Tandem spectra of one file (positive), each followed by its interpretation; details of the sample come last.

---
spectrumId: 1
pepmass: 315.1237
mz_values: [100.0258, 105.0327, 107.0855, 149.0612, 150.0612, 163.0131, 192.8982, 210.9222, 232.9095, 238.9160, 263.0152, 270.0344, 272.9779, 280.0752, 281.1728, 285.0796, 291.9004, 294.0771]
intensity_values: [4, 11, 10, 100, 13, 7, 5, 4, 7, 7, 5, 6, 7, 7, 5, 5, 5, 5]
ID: Tentative composition C18H19O5+. A better scan would help confirm this. RT = 4.6 min

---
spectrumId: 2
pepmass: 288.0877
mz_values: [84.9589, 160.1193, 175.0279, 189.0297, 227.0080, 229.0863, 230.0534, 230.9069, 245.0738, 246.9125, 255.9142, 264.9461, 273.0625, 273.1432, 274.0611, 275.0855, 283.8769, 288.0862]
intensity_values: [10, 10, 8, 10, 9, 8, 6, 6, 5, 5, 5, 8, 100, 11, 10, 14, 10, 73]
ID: Ion formula C15H14NO5+; adduct and structure open. A better scan would help confirm this. RT = 4.2 min

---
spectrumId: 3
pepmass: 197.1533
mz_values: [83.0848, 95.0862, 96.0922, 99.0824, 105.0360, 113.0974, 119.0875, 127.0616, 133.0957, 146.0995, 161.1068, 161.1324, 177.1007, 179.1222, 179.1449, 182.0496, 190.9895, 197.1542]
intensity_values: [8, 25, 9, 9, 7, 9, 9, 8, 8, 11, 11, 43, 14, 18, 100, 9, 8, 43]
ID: Ion formula C12H21O2+; adduct and structure open. A better scan would help confirm this. RT = 4.3 min

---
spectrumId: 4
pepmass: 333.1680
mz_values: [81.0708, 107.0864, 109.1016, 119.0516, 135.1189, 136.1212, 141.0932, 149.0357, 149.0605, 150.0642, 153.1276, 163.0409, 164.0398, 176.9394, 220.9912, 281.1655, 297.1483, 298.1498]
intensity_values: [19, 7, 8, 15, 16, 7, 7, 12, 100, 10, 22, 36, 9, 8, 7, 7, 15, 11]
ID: Tentative composition C17H26NaO5+. (p = 0.77). RT = 4.5 min.
Fragment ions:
- 153.1276 C10H17O+ (C7H9NaO4 lost)
- 149.0605 C9H9O2+ (C8H17NaO3 lost)
- 109.1016 C8H13+
- 107.0864 C8H11+
- 81.0708 C6H9+

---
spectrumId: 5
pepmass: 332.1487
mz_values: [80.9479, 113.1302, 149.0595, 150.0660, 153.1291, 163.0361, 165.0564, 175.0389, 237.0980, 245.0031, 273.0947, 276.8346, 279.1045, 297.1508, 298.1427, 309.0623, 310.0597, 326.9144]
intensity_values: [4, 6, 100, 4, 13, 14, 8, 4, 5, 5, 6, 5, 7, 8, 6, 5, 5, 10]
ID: Tentative composition C18H22NO5+. A better scan would help confirm this. (p = 0.74). RT = 4.6 min.
Fragment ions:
- 175.0389 C10H7O3+ (C8H15NO2 lost)
- 149.0595 C9H9O2+ (C9H13NO3 lost)

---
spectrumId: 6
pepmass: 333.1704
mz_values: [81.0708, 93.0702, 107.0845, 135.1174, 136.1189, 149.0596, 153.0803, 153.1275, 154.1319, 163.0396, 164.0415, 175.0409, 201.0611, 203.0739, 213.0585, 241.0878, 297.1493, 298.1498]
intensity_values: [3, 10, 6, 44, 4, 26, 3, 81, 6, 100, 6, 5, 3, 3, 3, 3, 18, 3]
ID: Tentatively Marmin, CC(=CCOc1ccc2ccc(=O)oc2c1)CCC(O)C(C)(C)O (C19H24O5, [M+H]+). (p = 0.63). RT = 4.4 min.
Fragment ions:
- 297.1493 C19H21O3+ (2 H2O lost)
- 163.0396 C9H7O3+ (C10H18O2 lost)
- 153.1275 C10H17O+ (C9H8O4 lost)
- 149.0596 C9H9O2+ (C10H16O3 lost)
- 135.1174 C10H15+ (C9H10O5 lost)
- 93.0702 C7H9+
Chance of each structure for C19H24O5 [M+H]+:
- 0.63 Marmin, CC(=CCOc1ccc2ccc(=O)oc2c1)CCC(O)C(C)(C)O
- 0.37 none of these

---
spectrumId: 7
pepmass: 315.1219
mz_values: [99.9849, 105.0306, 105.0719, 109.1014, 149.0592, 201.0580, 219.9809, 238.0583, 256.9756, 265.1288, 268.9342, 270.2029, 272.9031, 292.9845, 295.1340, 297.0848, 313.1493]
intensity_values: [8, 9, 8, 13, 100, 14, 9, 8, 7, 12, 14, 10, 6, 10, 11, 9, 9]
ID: C18H19O5+; most likely C18H18O5 as [M+H]+. No structure assigned. A better scan would help confirm this. (p = 0.75). RT = 4.5 min.
Fragment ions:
- 149.0592 C9H9O2+ (C9H10O3 lost)
- 109.1014 C8H13+
Chance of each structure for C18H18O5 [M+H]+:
- 0.31 Diethylene glycol dibenzoate, O=C(OCCOCCOC(=O)c1ccccc1)c1ccccc1
- 0.69 none of these

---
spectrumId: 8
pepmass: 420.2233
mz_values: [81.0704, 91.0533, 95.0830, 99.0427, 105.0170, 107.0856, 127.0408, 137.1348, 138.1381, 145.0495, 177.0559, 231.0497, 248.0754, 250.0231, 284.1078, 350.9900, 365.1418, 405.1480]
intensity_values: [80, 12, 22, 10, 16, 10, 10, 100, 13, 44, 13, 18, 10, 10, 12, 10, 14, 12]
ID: Tentative composition C19H34NO9+. Another ion of the same compound would help confirm this. RT = 4.2 min

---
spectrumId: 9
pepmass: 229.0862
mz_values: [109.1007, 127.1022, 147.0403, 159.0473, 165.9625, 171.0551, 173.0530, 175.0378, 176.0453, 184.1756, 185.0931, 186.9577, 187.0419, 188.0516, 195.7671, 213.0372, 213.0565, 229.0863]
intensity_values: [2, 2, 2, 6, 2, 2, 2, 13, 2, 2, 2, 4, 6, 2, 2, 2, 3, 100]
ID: Tentative composition C14H13O3+. RT = 4.6 min

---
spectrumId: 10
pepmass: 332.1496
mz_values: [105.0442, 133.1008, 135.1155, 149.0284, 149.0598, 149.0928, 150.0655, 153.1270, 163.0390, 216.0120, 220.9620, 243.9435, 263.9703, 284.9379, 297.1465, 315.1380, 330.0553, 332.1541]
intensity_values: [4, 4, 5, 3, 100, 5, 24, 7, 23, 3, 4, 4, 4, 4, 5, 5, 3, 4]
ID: Tentative composition C18H22NO5+. A better scan would help confirm this. (p = 0.74). RT = 4.6 min.
Fragment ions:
- 163.0390 C9H7O3+ (C9H15NO2 lost)
- 153.1270 C10H17O+ (C8H5NO4 lost)
- 149.0598 C9H9O2+ (C9H13NO3 lost)
- 133.1008 C10H13+ (C8H9NO5 lost)

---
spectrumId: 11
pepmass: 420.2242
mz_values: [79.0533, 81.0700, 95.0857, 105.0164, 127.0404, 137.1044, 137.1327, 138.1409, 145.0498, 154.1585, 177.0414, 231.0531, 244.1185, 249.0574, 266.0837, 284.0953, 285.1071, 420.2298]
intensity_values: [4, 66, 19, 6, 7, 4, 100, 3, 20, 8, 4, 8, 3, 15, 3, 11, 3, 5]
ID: Tentatively C=CC(C)(CCC=C(C)C)OC1OC(COC(=O)CC(=O)O)C(O)C(O)C1O or a related isomer (C19H30O9, [M+NH4]+). (p = 0.50). RT = 4.1 min.
Fragment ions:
- 154.1585 C10H20N+
- 145.0498 C6H9O4+
- 137.1327 C10H17+
- 95.0857 C7H11+
- 81.0700 C6H9+
Chance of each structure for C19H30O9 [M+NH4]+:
- 0.44 C=CC(C)(CCC=C(C)C)OC1OC(COC(=O)CC(=O)O)C(O)C(O)C1O
- 0.33 CC(C)=CCCC(C)=CCOC1OC(COC(=O)CC(=O)O)C(O)C(O)C1O
- 0.23 none of these

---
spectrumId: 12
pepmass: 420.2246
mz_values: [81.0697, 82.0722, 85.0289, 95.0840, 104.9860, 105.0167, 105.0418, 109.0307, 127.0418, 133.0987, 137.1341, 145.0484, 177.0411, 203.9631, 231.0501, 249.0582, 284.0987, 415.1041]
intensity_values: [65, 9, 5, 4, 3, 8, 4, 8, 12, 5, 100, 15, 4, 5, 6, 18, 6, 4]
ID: Tentative composition C19H34NO9+. Another ion of the same compound would help confirm this. RT = 4.1 min

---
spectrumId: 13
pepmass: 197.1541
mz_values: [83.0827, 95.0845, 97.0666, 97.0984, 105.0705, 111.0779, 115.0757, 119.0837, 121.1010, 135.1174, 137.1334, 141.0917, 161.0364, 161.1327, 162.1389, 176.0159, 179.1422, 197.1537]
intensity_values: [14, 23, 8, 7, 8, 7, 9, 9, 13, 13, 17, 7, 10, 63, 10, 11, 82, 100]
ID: Ion formula C12H21O2+; adduct and structure open. A better scan would help confirm this. RT = 4.4 min

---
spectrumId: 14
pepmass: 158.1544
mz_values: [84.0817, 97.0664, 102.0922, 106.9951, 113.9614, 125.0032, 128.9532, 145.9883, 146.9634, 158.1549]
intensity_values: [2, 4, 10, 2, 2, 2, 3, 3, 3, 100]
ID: C9H20NO+; most likely C9H19NO as [M+H]+. No structure assigned. RT = 4.6 min

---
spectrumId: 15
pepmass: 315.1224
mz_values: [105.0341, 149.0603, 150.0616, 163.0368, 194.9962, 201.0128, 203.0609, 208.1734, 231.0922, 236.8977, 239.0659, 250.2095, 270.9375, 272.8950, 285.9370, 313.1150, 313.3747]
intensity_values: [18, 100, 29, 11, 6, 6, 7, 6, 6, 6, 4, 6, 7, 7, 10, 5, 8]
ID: Tentatively Diethylene glycol dibenzoate, O=C(OCCOCCOC(=O)c1ccccc1)c1ccccc1 (C18H18O5, [M+H]+). A better scan would help confirm this. (p = 0.53). RT = 4.5 min.
Fragment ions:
- 149.0603 C9H9O2+ (C9H10O3 lost)
- 105.0341 C7H5O+
Chance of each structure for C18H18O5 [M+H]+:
- 0.53 Diethylene glycol dibenzoate, O=C(OCCOCCOC(=O)c1ccccc1)c1ccccc1
- 0.03 3,9,10-trimethoxypterocarpan, COc1ccc2c(c1)OCC1c3ccc(OC)c(OC)c3OC21
- 0.44 none of these

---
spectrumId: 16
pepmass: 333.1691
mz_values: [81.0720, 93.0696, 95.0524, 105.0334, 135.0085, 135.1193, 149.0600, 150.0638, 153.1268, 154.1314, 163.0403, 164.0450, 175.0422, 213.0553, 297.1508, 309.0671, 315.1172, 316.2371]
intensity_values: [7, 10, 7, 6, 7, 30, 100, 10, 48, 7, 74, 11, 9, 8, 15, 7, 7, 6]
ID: Tentative composition C19H25O5+. Another ion of the same compound would help confirm this. (p = 0.78). RT = 4.5 min.
Fragment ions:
- 163.0403 C9H7O3+ (C10H18O2 lost)
- 153.1268 C10H17O+ (C9H8O4 lost)
- 149.0600 C9H9O2+ (C10H16O3 lost)
- 105.0334 C7H5O+
- 93.0696 C7H9+

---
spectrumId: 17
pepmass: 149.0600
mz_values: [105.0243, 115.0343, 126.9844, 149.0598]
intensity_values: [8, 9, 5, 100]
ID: Tentative composition C9H9O2+. RT = 4.1 min

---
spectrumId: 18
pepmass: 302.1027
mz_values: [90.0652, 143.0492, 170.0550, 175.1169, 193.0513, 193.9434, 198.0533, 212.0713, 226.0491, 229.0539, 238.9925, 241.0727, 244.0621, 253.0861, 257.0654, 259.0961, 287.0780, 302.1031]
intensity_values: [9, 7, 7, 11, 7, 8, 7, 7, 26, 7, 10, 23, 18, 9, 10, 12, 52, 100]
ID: C16H16NO5+; most likely C16H15NO5 as [M+H]+. No structure assigned. RT = 4.4 min

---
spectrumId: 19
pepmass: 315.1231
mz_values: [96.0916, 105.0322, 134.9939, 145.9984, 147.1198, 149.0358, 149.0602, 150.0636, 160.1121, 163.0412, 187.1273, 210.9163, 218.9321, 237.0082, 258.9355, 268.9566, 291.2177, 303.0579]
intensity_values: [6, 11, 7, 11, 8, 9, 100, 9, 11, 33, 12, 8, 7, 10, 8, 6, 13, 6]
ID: Tentatively Diethylene glycol dibenzoate, O=C(OCCOCCOC(=O)c1ccccc1)c1ccccc1 (C18H18O5, [M+H]+). (p = 0.52). RT = 4.6 min.
Fragment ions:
- 149.0602 C9H9O2+ (C9H10O3 lost)
Chance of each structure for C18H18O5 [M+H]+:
- 0.52 Diethylene glycol dibenzoate, O=C(OCCOCCOC(=O)c1ccccc1)c1ccccc1
- 0.48 none of these

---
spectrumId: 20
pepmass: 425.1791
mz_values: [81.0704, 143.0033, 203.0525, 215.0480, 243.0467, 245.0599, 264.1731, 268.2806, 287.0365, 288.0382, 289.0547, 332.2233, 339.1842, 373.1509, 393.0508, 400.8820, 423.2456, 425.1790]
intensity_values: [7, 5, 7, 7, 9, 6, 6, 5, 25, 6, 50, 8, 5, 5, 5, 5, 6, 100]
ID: C19H30NaO9+; most likely C19H30O9 as [M+Na]+. No structure assigned. (p = 0.79). RT = 4.1 min.
Fragment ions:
- 425.1790 C19H30NaO9+ (precursor)
- 373.1509 C17H25O9+ (C2H5Na lost)
- 289.0547 C9H14NaO9+ (C10H16 lost)
- 264.1731 C16H24O3+•
- 203.0525 C6H12NaO6+
- 81.0704 C6H9+
Chance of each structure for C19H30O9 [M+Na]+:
- 0.14 CC(C)=CCCC(C)=CCOC1OC(COC(=O)CC(=O)O)C(O)C(O)C1O
- 0.09 C=CC(C)(CCC=C(C)C)OC1OC(COC(=O)CC(=O)O)C(O)C(O)C1O
- 0.77 none of these

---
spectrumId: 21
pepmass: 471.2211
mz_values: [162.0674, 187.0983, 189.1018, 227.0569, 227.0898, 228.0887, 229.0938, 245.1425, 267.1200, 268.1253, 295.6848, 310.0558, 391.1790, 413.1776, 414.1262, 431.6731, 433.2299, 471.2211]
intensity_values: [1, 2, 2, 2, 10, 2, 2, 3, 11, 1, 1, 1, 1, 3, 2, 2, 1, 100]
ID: Ion formula C21H36NaO10+; adduct and structure open. A better scan would help confirm this. RT = 4.3 min

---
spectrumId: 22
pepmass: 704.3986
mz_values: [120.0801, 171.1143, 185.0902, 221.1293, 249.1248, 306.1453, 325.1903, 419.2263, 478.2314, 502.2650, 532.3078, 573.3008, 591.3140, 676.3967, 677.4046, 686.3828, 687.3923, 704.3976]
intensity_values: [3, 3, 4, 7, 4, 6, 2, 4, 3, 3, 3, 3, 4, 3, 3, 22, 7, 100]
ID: C34H54N7O9+; most likely C34H53N7O9 as [M+H]+. No structure assigned. (p = 0.85). RT = 4.5 min.
Fragment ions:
- 704.3976 C34H54N7O9+ (precursor)
- 591.3140 C28H43N6O8+ (C6H11NO lost)
- 478.2314 C22H32N5O7+
- 419.2263 C16H31N6O7+
- 306.1453 C15H20N3O4+
- 249.1248 C13H17N2O3+
- 221.1293 C12H17N2O2+
- 185.0902 C6H11N5O2+•
- 120.0801 C8H10N+

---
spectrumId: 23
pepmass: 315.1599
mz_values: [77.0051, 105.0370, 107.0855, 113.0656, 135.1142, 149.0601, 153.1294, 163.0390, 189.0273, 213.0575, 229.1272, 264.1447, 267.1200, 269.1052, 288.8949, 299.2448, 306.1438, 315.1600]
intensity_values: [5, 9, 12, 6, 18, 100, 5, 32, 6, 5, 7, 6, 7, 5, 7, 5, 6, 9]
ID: C19H23O4+; most likely C19H22O4 as [M+H]+. No structure assigned. (p = 0.80). RT = 4.5 min.
Fragment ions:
- 315.1600 C19H23O4+ (precursor)
- 163.0390 C9H7O3+ (C10H16O lost)
- 149.0601 C9H9O2+ (C10H14O2 lost)
- 107.0855 C8H11+

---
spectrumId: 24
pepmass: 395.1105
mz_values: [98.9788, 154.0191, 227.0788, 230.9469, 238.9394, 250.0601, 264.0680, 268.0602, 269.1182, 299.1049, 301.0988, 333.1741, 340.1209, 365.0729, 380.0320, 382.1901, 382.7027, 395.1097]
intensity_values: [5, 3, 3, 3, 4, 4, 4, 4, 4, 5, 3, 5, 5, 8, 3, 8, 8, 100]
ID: Tentative composition C20H20NaO7+. A better scan would help confirm this. RT = 4.5 min

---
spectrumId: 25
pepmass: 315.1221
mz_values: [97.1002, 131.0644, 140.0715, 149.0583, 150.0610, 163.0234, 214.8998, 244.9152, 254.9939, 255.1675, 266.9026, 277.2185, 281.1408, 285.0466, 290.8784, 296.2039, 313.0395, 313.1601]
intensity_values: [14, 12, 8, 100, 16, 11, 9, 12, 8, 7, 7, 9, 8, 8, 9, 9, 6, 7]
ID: Ion formula C18H19O5+; adduct and structure open. A better scan would help confirm this. RT = 4.6 min

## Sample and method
Source: Citrus sinensis
Mass spectrometer: maXis 4G
Study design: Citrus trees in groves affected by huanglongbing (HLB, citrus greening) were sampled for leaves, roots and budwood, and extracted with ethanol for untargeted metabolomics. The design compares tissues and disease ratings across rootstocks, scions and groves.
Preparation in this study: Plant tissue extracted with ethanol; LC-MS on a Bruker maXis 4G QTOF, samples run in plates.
Material: Leaf
Hlb disease rating: 2
Genotype: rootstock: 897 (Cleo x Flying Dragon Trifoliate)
Health: Survivor
Strain: Ruby Red
Dataset: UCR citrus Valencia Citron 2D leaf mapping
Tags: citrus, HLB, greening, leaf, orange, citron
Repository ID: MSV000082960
